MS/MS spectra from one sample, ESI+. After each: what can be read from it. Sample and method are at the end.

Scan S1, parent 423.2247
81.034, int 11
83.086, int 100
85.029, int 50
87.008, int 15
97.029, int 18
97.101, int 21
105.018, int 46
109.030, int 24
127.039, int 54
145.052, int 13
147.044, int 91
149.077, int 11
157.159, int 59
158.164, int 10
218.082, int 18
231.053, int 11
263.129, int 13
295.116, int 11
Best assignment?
Small ions: 157.159 C10H21O+, 127.039 C6H7O3+, 105.018 C3H5O4+, 97.101 C7H13+, 97.029 C5H5O2+, 87.008 C3H3O3+, 85.029 C4H5O2+, 83.086 C6H11+. Retention time: 3.0 min.

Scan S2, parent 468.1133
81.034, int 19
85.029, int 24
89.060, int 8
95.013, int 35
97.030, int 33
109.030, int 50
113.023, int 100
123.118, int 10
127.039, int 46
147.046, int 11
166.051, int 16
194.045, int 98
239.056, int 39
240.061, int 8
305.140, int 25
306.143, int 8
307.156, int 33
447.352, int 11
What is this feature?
Small ions: 127.039 C6H7O3+, 113.023 C5H5O3+, 95.013 C5H3O2+, 89.060 C4H9O2+, 81.034 C5H5O+. Retention time: 3.0 min.

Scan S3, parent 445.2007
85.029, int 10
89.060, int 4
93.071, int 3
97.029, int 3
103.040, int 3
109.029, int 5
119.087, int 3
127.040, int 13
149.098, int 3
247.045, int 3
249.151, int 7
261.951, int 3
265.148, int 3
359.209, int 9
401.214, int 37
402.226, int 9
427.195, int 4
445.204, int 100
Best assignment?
Small ions: 97.029 C5H5O2+, 93.071 C7H9+, 89.060 C4H9O2+. Retention time: 2.9 min.

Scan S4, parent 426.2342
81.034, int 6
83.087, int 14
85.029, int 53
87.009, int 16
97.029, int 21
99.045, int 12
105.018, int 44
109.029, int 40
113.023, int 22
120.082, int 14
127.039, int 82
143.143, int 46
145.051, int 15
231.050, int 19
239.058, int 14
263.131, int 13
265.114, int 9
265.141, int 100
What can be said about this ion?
Small ions: 143.143 C9H19O+, 127.039 C6H7O3+, 113.023 C5H5O3+, 109.029 C6H5O2+, 105.018 C3H5O4+, 97.029 C5H5O2+, 85.029 C4H5O2+. Retention time: 2.7 min.

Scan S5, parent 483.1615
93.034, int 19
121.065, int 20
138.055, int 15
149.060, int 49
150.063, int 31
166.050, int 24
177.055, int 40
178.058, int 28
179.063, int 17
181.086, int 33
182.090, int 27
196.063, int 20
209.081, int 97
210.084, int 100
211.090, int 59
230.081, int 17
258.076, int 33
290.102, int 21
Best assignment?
Small ions: 138.055 C7H8NO2+, 121.065 C8H9O+, 93.034 C6H5O+. Retention time: 2.4 min.

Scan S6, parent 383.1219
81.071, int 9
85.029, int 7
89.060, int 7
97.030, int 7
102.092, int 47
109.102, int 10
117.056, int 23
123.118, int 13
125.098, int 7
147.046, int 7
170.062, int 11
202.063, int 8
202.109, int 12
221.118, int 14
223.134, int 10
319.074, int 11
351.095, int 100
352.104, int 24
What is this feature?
Neutral losses: CH4O to 351.095. Small ions: 102.092 C5H12NO+, 89.060 C4H9O2+, 81.071 C6H9+. Retention time: 3.0 min.

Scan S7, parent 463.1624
105.070, int 4 "C8H9+"
133.067, int 6
137.060, int 9 "C8H9O2+"
161.060, int 100 "C10H9O2+"
162.066, int 12
269.081, int 11 "C16H13O4+"
301.106, int 52 "C17H17O5+"
302.110, int 12
Identity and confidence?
Tentative composition C23H27O10+. Confidence 0.87. Retention time: 3.0 min.

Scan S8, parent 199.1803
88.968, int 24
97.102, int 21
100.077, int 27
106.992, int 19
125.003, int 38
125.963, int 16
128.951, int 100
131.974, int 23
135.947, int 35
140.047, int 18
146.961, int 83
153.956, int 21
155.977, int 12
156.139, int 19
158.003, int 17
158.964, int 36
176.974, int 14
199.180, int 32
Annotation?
Tentative composition C11H23N2O+. This spectrum alone may not be enough to confirm it. Some main peaks are unassigned, so the spectrum may be mixed. Retention time: 2.9 min.

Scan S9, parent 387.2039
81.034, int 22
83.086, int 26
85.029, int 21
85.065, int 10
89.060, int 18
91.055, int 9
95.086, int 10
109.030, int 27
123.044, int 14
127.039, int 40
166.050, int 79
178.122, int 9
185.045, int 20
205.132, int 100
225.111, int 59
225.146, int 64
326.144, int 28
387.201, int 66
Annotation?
Tentative composition C19H31O8+. A better scan would help confirm this. Retention time: 2.9 min.

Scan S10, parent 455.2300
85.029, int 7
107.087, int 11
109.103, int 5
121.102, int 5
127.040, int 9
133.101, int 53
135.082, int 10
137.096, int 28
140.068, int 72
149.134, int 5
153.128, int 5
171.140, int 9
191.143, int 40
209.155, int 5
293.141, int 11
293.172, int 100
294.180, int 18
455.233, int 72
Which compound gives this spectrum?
Small ions: 137.096 C9H13O+, 133.101 C10H13+, 85.029 C4H5O2+. Retention time: 2.9 min.

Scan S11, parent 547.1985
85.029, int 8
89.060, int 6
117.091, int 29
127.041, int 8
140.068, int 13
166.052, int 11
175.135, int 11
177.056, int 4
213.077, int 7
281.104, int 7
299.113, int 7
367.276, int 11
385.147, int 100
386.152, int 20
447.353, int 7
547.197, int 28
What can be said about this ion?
Neutral losses: C6H10O5 to 385.147. Small ions: 117.091 C6H13O2+, 89.060 C4H9O2+. Retention time: 2.7 min.

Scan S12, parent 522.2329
85.029, int 9 "C4H5O2+"
97.029, int 10 "C5H5O2+"
109.029, int 6 "C6H5O2+"
123.046, int 6
127.041, int 9
135.044, int 100 "C8H7O2+"
136.047, int 10
149.062, int 12
153.055, int 16 "C8H9O3+"
166.050, int 43 "C8H8NO3+"
177.055, int 10 "C10H9O3+"
181.086, int 12 "C10H13O3+"
191.073, int 10
209.081, int 55 "C11H13O4+"
210.087, int 8
251.092, int 28 "C13H15O5+"
252.099, int 6
279.090, int 10
Best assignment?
Ion formula C26H36NO10+; adduct and structure open. A better scan would help confirm this. Confidence 0.95. Retention time: 3.1 min.

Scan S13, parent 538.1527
81.034, int 5 "C5H5O+"
109.029, int 7 "C6H5O2+"
127.040, int 9
138.056, int 5
140.071, int 9 "C7H10NO2+"
151.039, int 62 "C8H7O3+"
152.044, int 4
155.072, int 4
166.050, int 20 "C8H8NO3+"
169.052, int 13 "C11H7NO+•"
178.052, int 4
181.050, int 100 "C9H9O4+"
182.056, int 12
194.048, int 9
199.063, int 5
264.052, int 5
325.097, int 4
447.352, int 6
Identity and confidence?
Ion C24H28NO13+, likely [M+H]+ of C24H27NO13; structure open. Confidence 0.73. Retention time: 2.9 min.

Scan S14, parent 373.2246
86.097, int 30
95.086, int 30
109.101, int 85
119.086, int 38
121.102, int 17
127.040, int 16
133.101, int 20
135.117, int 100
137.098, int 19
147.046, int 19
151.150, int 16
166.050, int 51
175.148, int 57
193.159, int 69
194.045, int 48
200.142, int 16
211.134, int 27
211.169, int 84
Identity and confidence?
Small ions: 135.117 C10H15+, 133.101 C10H13+, 119.086 C9H11+, 109.101 C8H13+, 95.086 C7H11+, 86.097 C5H12N+. Possible markers: 86.097 (leucine or isoleucine immonium). Retention time: 2.7 min.

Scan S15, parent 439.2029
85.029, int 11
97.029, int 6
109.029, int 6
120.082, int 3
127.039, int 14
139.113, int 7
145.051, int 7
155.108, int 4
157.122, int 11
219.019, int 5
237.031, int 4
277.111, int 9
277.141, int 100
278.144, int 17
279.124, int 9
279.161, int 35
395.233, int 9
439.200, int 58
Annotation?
Small ions: 157.122 C9H17O2+, 127.039 C6H7O3+. Retention time: 2.7 min.

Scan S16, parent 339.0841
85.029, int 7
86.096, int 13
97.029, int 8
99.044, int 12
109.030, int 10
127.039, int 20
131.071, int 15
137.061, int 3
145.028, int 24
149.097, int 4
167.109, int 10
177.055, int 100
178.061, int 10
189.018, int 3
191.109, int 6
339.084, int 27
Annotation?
Small ions: 131.071 C6H11O3+, 127.039 C6H7O3+, 99.044 C5H7O2+, 86.096 C5H12N+, 85.029 C4H5O2+. Retention time: 2.9 min.

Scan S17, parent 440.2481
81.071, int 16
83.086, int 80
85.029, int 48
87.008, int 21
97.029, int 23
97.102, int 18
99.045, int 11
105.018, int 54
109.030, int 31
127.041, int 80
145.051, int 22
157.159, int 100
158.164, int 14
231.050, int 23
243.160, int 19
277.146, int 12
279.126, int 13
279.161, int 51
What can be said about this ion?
Small ions: 157.159 C10H21O+, 105.018 C3H5O4+, 87.008 C3H3O3+, 85.029 C4H5O2+, 83.086 C6H11+. Retention time: 2.9 min.

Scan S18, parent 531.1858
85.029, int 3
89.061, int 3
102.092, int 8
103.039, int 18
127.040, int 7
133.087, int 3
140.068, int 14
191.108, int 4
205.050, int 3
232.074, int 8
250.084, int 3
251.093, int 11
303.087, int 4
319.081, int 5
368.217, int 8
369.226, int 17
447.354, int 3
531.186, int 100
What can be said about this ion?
Small ions: 103.039 C4H7O3+, 85.029 C4H5O2+. Retention time: 2.8 min.

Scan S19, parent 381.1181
85.029, int 12 "C4H5O2+"
97.028, int 9 "C5H5O2+"
99.045, int 3
105.018, int 9 "C3H5O4+"
109.029, int 5 "C6H5O2+"
127.041, int 15
131.070, int 17 "C6H11O3+"
145.029, int 19 "C9H5O2+"
145.052, int 7
156.138, int 33
159.032, int 3
167.145, int 3
170.062, int 4
177.055, int 100 "C10H9O3+"
178.058, int 12
183.149, int 68
185.156, int 4
221.115, int 7
What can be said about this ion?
Tentative composition C18H21O9+. Confidence 0.81. Retention time: 2.8 min.

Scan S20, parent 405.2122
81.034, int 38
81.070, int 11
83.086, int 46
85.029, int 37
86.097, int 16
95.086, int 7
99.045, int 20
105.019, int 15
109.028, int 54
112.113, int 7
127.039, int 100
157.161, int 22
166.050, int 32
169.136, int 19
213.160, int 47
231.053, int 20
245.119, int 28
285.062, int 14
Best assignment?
Small ions: 127.039 C6H7O3+, 109.028 C6H5O2+, 95.086 C7H11+, 86.097 C5H12N+, 85.029 C4H5O2+, 83.086 C6H11+, 81.070 C6H9+, 81.034 C5H5O+. Possible markers: 86.097 (leucine or isoleucine immonium). Retention time: 2.9 min.

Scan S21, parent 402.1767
79.055, int 5 "C6H7+"
81.071, int 5 "C6H9+"
85.029, int 7 "C4H5O2+"
86.097, int 15
105.019, int 5 "C3H5O4+"
109.029, int 6 "C6H5O2+"
109.066, int 5 "C7H9O+"
119.086, int 100 "C9H11+"
120.082, int 5
120.090, int 9
133.103, int 6
137.134, int 6
167.073, int 24 "C12H9N+•"
185.167, int 15
213.163, int 6
232.930, int 16
250.942, int 7
383.154, int 5
What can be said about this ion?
Ion formula C18H28NO9+; adduct and structure open. A better scan would help confirm this. Confidence 0.97. Retention time: 3.0 min.

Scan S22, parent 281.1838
81.034, int 9 "C5H5O+"
81.071, int 5 "C6H9+"
84.045, int 8 "C4H6NO+"
85.029, int 8 "C4H5O2+"
91.055, int 10 "C7H7+"
95.086, int 5 "C7H11+"
97.029, int 5 "C5H5O2+"
105.071, int 10 "C8H9+"
109.029, int 5 "C6H5O2+"
119.051, int 17
121.028, int 100 "C7H5O2+"
139.041, int 11
144.066, int 22 "C6H10NO3+"
178.050, int 20
216.953, int 5
234.964, int 10
265.073, int 9
281.183, int 78 "C13H26N2NaO3+ precursor"
Annotation?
[M+Na]+ of C13H26N2O3; probably Leu-leu-ome, COC(=O)C(CC(C)C)NC(=O)C(N)CC(C)C or a near isomer. Class: Carboxylic acids and derivatives. Another ion of the same compound would help confirm this. Confidence 0.73. Retention time: 2.6 min.

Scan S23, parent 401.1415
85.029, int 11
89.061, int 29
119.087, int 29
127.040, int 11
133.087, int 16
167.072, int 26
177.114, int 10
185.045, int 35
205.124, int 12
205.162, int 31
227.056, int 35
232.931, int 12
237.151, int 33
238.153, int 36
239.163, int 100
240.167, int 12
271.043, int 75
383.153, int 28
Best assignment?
Small ions: 85.029 C4H5O2+. Retention time: 3.1 min.

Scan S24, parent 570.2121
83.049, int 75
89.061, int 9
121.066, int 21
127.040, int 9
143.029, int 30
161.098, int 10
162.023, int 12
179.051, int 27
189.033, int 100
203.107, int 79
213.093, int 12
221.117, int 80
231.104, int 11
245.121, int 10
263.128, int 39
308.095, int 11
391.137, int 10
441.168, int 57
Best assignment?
Neutral losses: C5H7NO3 to 441.168. Small ions: 83.049 C5H7O+. Retention time: 3.2 min.

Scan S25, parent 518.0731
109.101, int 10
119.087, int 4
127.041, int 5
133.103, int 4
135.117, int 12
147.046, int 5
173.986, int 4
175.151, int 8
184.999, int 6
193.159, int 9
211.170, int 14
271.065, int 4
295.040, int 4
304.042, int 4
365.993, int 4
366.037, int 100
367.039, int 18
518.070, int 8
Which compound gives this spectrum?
Small ions: 135.117 C10H15+, 109.101 C8H13+. Retention time: 3.0 min.

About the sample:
Sample origin: Zea mays
MS platform: Q-Exactive
Preparation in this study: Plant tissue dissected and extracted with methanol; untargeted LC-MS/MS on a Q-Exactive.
Extract: methanol
Material: corn plant tissue
Treatment: untreated control
Data set: Corn-Bacillus Interaction V
Repository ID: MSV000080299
